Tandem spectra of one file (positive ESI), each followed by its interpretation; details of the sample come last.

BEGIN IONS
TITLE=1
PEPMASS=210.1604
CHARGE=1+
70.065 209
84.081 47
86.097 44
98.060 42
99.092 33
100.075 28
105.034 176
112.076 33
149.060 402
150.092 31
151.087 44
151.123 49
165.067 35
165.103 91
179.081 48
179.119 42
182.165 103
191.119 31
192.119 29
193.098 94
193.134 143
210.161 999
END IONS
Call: Tentative composition C11H20N3O+. A better scan would help confirm this. Retention time: 40 s.
Peak formulas, by exact mass: 70.065 C4H8N+ | 84.081 C5H10N+ | 86.097 C5H12N+ | 98.060 C5H8NO+ | 99.092 C5H11N2+ | 100.075 C5H10NO+ | 105.034 C7H5O+ | 112.076 C6H10NO+ (loss of C5H10N2) | 150.092 C9H12NO+ (loss of C2H8N2) | 151.087 C8H11N2O+ (loss of C3H9N) | 151.123 C9H15N2+ (loss of C2H5NO) | 165.103 C9H13N2O+ (loss of C2H7N) | 179.119 C10H15N2O+ (loss of CH5N) | 182.165 C10H20N3+ (loss of CO) | 193.134 C11H17N2O+ (loss of NH3) | 210.161 C11H20N3O+ (precursor)

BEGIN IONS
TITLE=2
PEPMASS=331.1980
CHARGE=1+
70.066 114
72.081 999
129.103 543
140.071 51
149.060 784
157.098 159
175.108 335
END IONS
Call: Tentative composition C14H27N4O5+. Retention time: 39 s.
Peak formulas, by exact mass: 70.066 C4H8N+ | 72.081 C4H10N+ | 129.103 C6H13N2O+ | 140.071 C7H10NO2+ | 149.060 C9H9O2+ | 157.098 C7H13N2O2+ | 175.108 C7H15N2O3+

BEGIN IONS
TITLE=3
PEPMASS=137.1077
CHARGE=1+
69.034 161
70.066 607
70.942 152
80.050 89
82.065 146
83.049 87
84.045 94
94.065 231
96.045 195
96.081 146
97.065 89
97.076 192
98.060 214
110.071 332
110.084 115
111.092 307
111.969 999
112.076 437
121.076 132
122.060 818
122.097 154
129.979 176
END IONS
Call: Tentative composition C8H13N2+. Much of the strong signal is not assigned to this ion. Retention time: 39 s.

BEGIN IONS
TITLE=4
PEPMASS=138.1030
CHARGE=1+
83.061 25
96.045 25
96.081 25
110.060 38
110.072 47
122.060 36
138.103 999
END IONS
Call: Tentative composition C7H12N3+. Retention time: 40 s.

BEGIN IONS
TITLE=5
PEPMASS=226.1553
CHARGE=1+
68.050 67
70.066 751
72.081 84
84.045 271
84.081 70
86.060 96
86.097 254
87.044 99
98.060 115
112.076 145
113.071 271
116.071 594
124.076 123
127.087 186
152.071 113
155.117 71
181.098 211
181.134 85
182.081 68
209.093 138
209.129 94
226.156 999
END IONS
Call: C11H20N3O2+; most likely C11H19N3O2 as [M+H]+. No structure assigned. A better scan would help confirm this. Retention time: 39 s.
Peak formulas, by exact mass: 68.050 C4H6N+ | 70.066 C4H8N+ | 72.081 C4H10N+ | 84.045 C4H6NO+ | 84.081 C5H10N+ | 86.060 C4H8NO+ | 86.097 C5H12N+ | 87.044 C4H7O2+ | 98.060 C5H8NO+ | 112.076 C6H10NO+ | 113.071 C5H9N2O+ | 116.071 C5H10NO2+ | 124.076 C7H10NO+ | 127.087 C6H11N2O+ (loss of C5H9NO) | 152.071 C8H10NO2+ (loss of C3H10N2) | 155.117 C8H15N2O+ (loss of C3H5NO) | 181.098 C9H13N2O2+ (loss of C2H7N) | 181.134 C10H17N2O+ (loss of CH3NO) | 209.129 C11H17N2O2+ (loss of NH3) | 226.156 C11H20N3O2+ (precursor)

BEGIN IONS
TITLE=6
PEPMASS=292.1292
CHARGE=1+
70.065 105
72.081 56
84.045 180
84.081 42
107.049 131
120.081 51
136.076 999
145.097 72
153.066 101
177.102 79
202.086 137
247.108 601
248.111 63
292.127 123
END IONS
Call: Tentative composition C14H18N3O4+. Likely class: Carboxylic acids and derivatives. Retention time: 40 s.
Peak formulas, by exact mass: 70.065 C4H8N+ | 72.081 C4H10N+ | 84.045 C4H6NO+ | 84.081 C5H10N+ | 107.049 C7H7O+ | 120.081 C8H10N+ | 136.076 C8H10NO+ | 145.097 C6H13N2O2+ | 153.066 C7H9N2O2+ | 177.102 C10H13N2O+ | 202.086 C12H12NO2+ (loss of C2H6N2O2) | 247.108 C13H15N2O3+ (loss of CH3NO) | 292.127 C14H18N3O4+ (precursor)

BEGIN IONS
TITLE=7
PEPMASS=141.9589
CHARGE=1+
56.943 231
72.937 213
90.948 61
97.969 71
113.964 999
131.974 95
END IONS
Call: Probably not a sample metabolite as such: iron adduct ion, FeC3H4NO2+. Retention time: 40 s.

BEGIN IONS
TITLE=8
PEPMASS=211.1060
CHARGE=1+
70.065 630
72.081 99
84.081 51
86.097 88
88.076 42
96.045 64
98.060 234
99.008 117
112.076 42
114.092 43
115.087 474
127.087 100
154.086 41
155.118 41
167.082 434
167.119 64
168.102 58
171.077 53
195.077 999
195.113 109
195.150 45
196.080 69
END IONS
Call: By mass alone: 167.082 C8H11N2O2+, 127.087 C6H11N2O+, 115.087 C5H11N2O+, 99.008 C4H3O3+, 98.060 C5H8NO+, 96.045 C5H6NO+, 86.097 C5H12N+, 84.081 C5H10N+, 72.081 C4H10N+, 70.065 C4H8N+. Retention time: 39 s.

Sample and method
Organism: Homo sapiens
Acquired on: Q Exactive
Sample: material: tooth crown (enamel and dentin); treatment: no bleaching (control); method: C18 LC-MS/MS positive mode DDA, Q Exactive
Title: phase 3 300 human teeth samples
